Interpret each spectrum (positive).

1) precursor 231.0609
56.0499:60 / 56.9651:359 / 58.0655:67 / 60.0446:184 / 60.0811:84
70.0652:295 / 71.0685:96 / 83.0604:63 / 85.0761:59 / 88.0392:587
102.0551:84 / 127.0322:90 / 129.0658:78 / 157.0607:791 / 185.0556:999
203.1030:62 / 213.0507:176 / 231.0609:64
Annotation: [M+H]+ of C8H10N2O6; a weak lead is 2-[4-(carboxymethyl)-2,5-dioxopiperazin-1-yl]acetic acid, O=C(O)CN1CC(=O)N(CC(=O)O)CC1=O or something close to it. Class: Carboxylic acids and derivatives. Retention time: 1.3 min.
Peaks:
- 231.0609 = precursor
- 213.0507 = C8H9N2O5+ (loss of H2O)
- 185.0556 = C7H9N2O4+ (loss of CH2O2)
- 157.0607 = C6H9N2O3+ (loss of C2H2O3)
- 129.0658 = C5H9N2O2+
- 102.0551 = C4H8NO2+
- 88.0392 = C3H6NO2+
- 85.0761 = C4H9N2+
- 83.0604 = C4H7N2+
- 70.0652 = C4H8N+
- 60.0446 = C2H6NO+
- 58.0655 = C3H8N+
- 56.0499 = C3H6N+
Chance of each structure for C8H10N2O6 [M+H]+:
- 2-[4-(carboxymethyl)-2,5-dioxopiperazin-1-yl]acetic acid, O=C(O)CN1CC(=O)N(CC(=O)O)CC1=O, p=0.55
- not listed, p=0.45

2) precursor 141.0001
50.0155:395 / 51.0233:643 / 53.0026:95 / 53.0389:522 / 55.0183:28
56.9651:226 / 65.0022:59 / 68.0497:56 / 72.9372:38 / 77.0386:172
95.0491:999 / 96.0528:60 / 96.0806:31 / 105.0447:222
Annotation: Composition C6H5O2S+; not identified further. Class: Benzene and substituted derivatives. Retention time: 1.3 min.
Peaks:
- 77.0386 = C6H5+ (loss of O2S)
- 65.0022 = C4HO+ (loss of C2H4OS)
- 53.0389 = C4H5+ (loss of C2O2S)
- 53.0026 = C3HO+ (loss of C3H4OS)
- 51.0233 = C4H3+ (loss of C2H2O2S)
- 50.0155 = C4H2+•

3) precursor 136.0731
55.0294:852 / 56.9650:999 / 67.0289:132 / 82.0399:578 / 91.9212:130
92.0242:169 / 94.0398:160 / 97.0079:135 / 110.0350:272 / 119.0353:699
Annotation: Likely inorganic or metal-containing ion. This scan alone may not settle the call. Retention time: 1.4 min.

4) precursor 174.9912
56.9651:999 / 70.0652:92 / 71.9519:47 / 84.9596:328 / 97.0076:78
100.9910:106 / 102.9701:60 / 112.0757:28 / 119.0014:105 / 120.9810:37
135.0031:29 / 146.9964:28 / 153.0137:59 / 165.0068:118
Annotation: Likely calcium adduct ion: CaC4H7O5+. Retention time: 1.4 min.

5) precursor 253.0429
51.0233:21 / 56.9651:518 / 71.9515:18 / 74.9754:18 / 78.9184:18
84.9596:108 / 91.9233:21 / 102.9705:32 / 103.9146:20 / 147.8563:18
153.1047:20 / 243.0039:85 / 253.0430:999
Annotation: Composition C8H10N2NaO6+; not identified further. Another ion of the same compound would help confirm this. Retention time: 1.3 min.

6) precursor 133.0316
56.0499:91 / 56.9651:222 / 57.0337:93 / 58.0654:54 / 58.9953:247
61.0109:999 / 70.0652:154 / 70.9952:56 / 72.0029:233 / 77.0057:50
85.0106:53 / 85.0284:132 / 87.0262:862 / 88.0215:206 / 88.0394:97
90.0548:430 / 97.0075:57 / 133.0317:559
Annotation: Mass differences fit CH2O2 to 87.0262, CH4S to 85.0284. Small ions: 85.0284 C4H5O2+, 57.0337 C3H5O+, 56.0499 C3H6N+. Retention time: 1.3 min.

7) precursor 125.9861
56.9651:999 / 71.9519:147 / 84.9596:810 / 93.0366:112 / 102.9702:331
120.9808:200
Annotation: Likely inorganic or metal-containing ion. Retention time: 1.4 min.

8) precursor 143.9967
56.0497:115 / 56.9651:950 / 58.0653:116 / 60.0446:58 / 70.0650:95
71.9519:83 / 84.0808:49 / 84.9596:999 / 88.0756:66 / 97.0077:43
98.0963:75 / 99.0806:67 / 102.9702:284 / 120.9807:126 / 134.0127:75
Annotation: Not annotated. Retention time: 1.4 min.

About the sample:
Source: Homo sapiens
Mass spectrometer: Q Exactive
Sample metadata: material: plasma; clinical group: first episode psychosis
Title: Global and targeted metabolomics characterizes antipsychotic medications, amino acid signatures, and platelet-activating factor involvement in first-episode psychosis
